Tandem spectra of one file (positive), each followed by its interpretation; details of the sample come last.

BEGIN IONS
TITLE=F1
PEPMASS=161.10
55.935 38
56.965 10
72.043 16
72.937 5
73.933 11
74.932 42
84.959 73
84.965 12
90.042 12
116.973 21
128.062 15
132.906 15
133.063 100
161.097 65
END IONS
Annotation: Reads as inorganic or metal-containing ion. This scan alone may not settle the call. Elutes at 7.7 min.

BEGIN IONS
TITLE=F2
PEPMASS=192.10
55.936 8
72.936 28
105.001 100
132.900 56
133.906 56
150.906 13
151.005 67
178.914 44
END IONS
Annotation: Reads as inorganic or metal-containing ion. This scan alone may not settle the call. Elutes at 7.7 min.

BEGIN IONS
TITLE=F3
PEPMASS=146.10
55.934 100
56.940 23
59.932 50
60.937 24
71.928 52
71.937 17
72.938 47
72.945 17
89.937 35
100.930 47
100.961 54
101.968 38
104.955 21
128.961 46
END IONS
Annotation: Reads as inorganic or metal-containing ion. Elutes at 7.7 min.

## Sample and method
Sample origin: Mus musculus
Mass spectrometer: ABI Sciex 5600 TripleTOF
Study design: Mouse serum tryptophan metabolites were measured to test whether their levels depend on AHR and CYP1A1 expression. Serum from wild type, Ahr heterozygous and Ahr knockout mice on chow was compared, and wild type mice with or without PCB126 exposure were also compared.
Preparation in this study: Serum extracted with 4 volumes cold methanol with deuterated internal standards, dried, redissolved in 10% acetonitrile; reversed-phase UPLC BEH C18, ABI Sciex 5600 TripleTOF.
This injection: genotype: Ahr heterozygous (Ahr+/-); treatment: none (chow diet); material: serum; chromatography: Reversed phase; ACQUITY UPLC BEH C18 (100 x 2.1mm,1.7um)
Project: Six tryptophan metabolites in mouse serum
